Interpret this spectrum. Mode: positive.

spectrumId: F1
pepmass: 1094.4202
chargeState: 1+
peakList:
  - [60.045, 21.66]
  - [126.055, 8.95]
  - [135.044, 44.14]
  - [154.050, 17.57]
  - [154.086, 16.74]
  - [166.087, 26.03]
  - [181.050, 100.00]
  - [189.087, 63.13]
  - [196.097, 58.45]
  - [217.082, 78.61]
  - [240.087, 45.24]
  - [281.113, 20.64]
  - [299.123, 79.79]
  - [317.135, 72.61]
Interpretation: Fragments with one fitting formula: 154.050 C7H8NO3+, 60.045 C2H6NO+. RT 100 s.

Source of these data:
Sample origin: Mus musculus
MS platform: Q Exactive
Preparation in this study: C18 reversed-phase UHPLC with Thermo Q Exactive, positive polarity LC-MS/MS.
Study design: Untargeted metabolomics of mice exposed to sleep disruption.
Treatment: sleep disruption (group not specified)
Strain: C57BL/6N
Method: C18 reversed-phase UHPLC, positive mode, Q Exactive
Study: ONR MouseStudy
Keywords: Sleep disruption
Accession: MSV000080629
